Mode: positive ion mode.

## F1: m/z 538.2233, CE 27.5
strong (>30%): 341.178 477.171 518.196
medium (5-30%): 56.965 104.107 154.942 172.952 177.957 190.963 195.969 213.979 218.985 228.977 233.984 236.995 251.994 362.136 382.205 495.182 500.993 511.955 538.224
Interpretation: By mass alone: 104.107 C5H14NO+.

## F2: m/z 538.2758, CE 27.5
strong (>30%): 223.144 [C12H19N2O2+]
medium (5-30%): 160.112 [C11H14N+] 164.070 [C9H10NO2+] 188.107 [C12H14NO+] 206.117 [C12H16NO2+]
weak (<5%): 154.086 [C8H12NO2+] 205.134 [C12H17N2O+]
Interpretation: [M+H]+ of C26H39N3O9; a weak lead is CC(NC(CCc1ccccc1)C(=O)OCCOCCON(O)O)C(=O)N1C(C(=O)O)CC2CCCCC21 or something close to it. Confidence 0.50.

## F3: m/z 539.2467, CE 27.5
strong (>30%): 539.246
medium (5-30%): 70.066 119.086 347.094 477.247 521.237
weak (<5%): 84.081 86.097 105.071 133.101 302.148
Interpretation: Neutral losses: H2O to 521.237. By mass alone: 133.101 C10H13+, 119.086 C9H11+, 86.097 C5H12N+, 84.081 C5H10N+, 70.066 C4H8N+.

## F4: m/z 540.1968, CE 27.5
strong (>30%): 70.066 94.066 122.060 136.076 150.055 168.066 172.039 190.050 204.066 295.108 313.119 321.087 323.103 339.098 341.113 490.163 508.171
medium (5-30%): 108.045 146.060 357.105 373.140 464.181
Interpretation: Neutral losses: CH4O to 508.171. By mass alone: 168.066 C8H10NO3+, 150.055 C8H8NO2+, 136.076 C8H10NO+, 122.060 C7H8NO+, 108.045 C6H6NO+, 94.066 C6H8N+.

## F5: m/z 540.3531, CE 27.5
strong (>30%): 145.028 [C9H5O2+] 177.055 [C10H9O3+] 186.055 [C11H8NO2+]
medium (5-30%): 57.071 [C4H9+] 89.039 [C7H5+] 117.034 [C8H5O+] 149.060 [C9H9O2+] 158.060 [C10H8NO+] 505.316 [C29H45O7+ loss of H2O + NH3]
Interpretation: Tentative composition C29H50NO8+. Confidence 0.65.

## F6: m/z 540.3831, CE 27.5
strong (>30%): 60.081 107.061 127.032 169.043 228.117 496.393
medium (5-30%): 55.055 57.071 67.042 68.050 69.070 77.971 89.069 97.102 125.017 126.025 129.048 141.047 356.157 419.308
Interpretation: By mass alone: 107.061 C6H7N2+, 97.102 C7H13+, 69.070 C5H9+, 68.050 C4H6N+, 60.081 C3H10N+, 57.071 C4H9+. Formula candidates: C29H54N3O4S+ 0.12.

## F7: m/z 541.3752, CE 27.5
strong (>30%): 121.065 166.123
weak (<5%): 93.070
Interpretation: By mass alone: 166.123 C10H16NO+, 121.065 C8H9O+. Formula candidates: C31H49N4O4+ 0.21.

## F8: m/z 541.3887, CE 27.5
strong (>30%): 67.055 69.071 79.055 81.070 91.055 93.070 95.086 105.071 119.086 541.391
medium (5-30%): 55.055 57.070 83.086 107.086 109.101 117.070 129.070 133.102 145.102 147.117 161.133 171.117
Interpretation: By mass alone: 171.117 C13H15+, 161.133 C12H17+, 147.117 C11H15+, 145.102 C11H13+, 133.102 C10H13+, 129.070 C10H9+, 119.086 C9H11+, 117.070 C9H9+, 109.101 C8H13+, 107.086 C8H11+, 105.071 C8H9+, 95.086 C7H11+, 93.070 C7H9+, 91.055 C7H7+, 83.086 C6H11+, 81.070 C6H9+, 79.055 C6H7+, 69.071 C5H9+, 57.070 C4H9+.

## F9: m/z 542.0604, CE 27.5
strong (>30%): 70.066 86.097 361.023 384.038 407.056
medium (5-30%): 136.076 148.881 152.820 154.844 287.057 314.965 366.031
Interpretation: Neutral losses: C6H8O6 to 366.031. By mass alone: 136.076 C8H10NO+, 86.097 C5H12N+, 70.066 C4H8N+.

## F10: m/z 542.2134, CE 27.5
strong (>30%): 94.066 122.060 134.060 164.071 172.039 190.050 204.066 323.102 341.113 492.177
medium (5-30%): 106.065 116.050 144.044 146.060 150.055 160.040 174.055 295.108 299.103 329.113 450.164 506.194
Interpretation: Neutral losses: 2 H2O to 506.194. By mass alone: 150.055 C8H8NO2+, 134.060 C8H8NO+, 122.060 C7H8NO+, 116.050 C8H6N+, 106.065 C7H8N+, 94.066 C6H8N+.

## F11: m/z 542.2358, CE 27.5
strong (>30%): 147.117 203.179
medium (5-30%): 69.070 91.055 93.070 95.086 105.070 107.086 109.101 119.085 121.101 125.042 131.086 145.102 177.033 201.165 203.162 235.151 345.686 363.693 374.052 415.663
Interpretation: By mass alone: 147.117 C11H15+, 145.102 C11H13+, 131.086 C10H11+, 121.101 C9H13+, 119.085 C9H11+, 109.101 C8H13+, 107.086 C8H11+, 105.070 C8H9+, 95.086 C7H11+, 93.070 C7H9+, 69.070 C5H9+.

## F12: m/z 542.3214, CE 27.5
strong (>30%): 67.055 [C5H7+] 81.070 [C6H9+] 86.097 [C5H12N+] 146.982 [C2H5NaO4P+] 455.277 483.248 [C23H41NaO7P+ loss of C3H9N]
medium (5-30%): 55.055 [C4H7+] 57.034 [C3H5O+] 69.070 [C5H9+] 71.074 83.086 [C6H11+] 91.055 [C7H7+] 93.070 [C7H9+] 95.086 [C7H11+] 105.070 [C8H9+] 107.086 [C8H11+] 109.101 [C8H13+] 188.009 [C4H8NNaO4P+] 337.272 [C19H38NaO3+] 439.283 503.478 506.811
Interpretation: Likely the lipid LPC 18:2 (C26H50NO7P, [M+Na]+). Confidence 0.83.

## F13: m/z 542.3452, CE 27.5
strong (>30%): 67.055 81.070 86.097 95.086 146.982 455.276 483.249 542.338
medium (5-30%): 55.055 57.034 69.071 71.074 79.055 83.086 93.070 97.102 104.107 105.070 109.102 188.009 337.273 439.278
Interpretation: By mass alone: 109.102 C8H13+, 105.070 C8H9+, 104.107 C5H14NO+, 97.102 C7H13+, 95.086 C7H11+, 93.070 C7H9+, 86.097 C5H12N+, 83.086 C6H11+, 81.070 C6H9+, 79.055 C6H7+, 69.071 C5H9+.

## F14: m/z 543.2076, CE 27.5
strong (>30%): 147.080 [C10H11O+] 189.091 [C12H13O2+] 207.101 [C12H15O3+] 237.112 [C13H17O4+]
medium (5-30%): 69.034 [C4H5O+] 81.034 [C5H5O+] 85.029 [C4H5O2+] 97.029 [C5H5O2+] 99.045 [C5H7O2+] 103.039 [C4H7O3+] 109.029 [C6H5O2+] 127.039 [C6H7O3+] 145.049 [C6H9O4+]
weak (<5%): 237.136
Interpretation: Tentative composition C25H35O13+. Confidence 0.79.

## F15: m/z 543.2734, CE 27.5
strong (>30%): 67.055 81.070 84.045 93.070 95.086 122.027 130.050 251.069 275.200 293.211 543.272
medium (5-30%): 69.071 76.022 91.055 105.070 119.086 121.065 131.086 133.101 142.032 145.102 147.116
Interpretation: By mass alone: 145.102 C11H13+, 133.101 C10H13+, 131.086 C10H11+, 130.050 C5H8NO3+, 121.065 C8H9O+, 119.086 C9H11+, 105.070 C8H9+, 95.086 C7H11+, 93.070 C7H9+, 91.055 C7H7+, 84.045 C4H6NO+, 81.070 C6H9+, 69.071 C5H9+, 67.055 C5H7+.

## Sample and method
Organism listed for the study: Marchantia polymorpha
Instrument: Q Exactive
Project: Reference metabolome of Marchantia polymorpha, several tissues, redundant spectra removed
